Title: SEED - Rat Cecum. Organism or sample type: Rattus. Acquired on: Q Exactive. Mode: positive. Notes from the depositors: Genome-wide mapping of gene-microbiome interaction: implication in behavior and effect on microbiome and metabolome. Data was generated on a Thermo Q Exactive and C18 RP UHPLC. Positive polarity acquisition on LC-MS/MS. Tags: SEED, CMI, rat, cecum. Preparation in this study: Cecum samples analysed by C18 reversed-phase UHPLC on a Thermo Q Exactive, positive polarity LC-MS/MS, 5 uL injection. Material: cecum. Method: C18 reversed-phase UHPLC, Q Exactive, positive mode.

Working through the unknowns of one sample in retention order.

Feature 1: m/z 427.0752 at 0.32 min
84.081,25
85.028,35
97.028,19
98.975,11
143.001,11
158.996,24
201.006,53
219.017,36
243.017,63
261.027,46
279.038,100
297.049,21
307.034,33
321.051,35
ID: By mass alone: 97.028 C5H5O2+, 85.028 C4H5O2+, 84.081 C5H10N+.

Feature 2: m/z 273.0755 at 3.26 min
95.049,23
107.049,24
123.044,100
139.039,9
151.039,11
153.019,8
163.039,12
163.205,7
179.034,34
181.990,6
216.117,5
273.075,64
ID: [M+H]+ of C15H12O5; a weak lead is BIDD:ER0071, O=C1c2c(O)cc(O)cc2OCC1c1ccc(O)cc1 or something close to it. Likely class: Isoflavonoids. Estimated probability 0.52.
Structure candidates for C15H12O5 [M+H]+, most likely first: BIDD:ER0071, O=C1c2c(O)cc(O)cc2OCC1c1ccc(O)cc1 (0.31); 6-Hydroxydihydrodaidzein, O=C1c2cc(O)c(O)cc2OCC1c1ccc(O)cc1 (0.18); 8-Hydroxydihydrodaidzein, O=C1c2ccc(O)c(O)c2OCC1c1ccc(O)cc1 (0.05); 7,8-dihydroxy-3-(4-hydroxyphenyl)-3,4-dihydrochromen-2-one, O=C1Oc2c(ccc(O)c2O)CC1c1ccc(O)cc1 (0.04); something else (0.42)
Assigned peaks: 95.049 = C6H7O+; 107.049 = C7H7O+; 123.044 = C7H7O2+; 139.039 = C7H7O3+; 151.039 = C8H7O3+; 153.019 = C7H5O4+; 163.039 = C9H7O3+; 179.034 = C9H7O4+ (C6H6O lost); 273.075 = C15H13O5+ precursor

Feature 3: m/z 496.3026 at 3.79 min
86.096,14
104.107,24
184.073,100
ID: [M+H]+ of PC 15:0, C23H46NO8P. Estimated probability 0.93.
Assigned peaks: 86.096 = C5H12N+; 104.107 = C5H14NO+; 184.073 = C5H15NO4P+

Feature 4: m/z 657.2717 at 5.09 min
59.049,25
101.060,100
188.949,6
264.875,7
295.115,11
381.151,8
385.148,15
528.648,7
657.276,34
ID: By mass alone: 101.060 C5H9O2+, 59.049 C3H7O+.

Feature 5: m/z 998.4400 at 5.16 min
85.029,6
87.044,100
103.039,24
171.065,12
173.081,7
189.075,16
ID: By mass alone: 171.065 C8H11O4+, 103.039 C4H7O3+, 87.044 C4H7O2+, 85.029 C4H5O2+.

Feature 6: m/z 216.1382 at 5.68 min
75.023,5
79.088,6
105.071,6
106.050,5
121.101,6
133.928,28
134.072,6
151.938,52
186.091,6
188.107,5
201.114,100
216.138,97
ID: Ion formula probably C14H18NO+. Estimated probability 0.74.
Assigned peaks: 121.101 = C9H13+ (C5H5NO lost); 186.091 = C12H12NO+ (C2H6 lost); 188.107 = C12H14NO+ (C2H4 lost); 201.114 = C13H15NO+•; 216.138 = C14H18NO+ precursor

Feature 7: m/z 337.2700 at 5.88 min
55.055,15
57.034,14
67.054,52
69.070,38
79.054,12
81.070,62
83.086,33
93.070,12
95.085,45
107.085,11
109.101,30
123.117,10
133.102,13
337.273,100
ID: By mass alone: 133.102 C10H13+, 123.117 C9H15+, 109.101 C8H13+, 107.085 C8H11+, 95.085 C7H11+, 93.070 C7H9+, 83.086 C6H11+, 81.070 C6H9+, 79.054 C6H7+, 69.070 C5H9+, 67.054 C5H7+, 57.034 C3H5O+, 55.055 C4H7+. Ranked ion formulas (unconfirmed): C19H38NaO3+ (97% of fragment height).

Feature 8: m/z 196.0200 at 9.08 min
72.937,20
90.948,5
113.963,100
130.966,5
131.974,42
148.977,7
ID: Likely inorganic or metal-containing ion. Estimated probability 0.80.
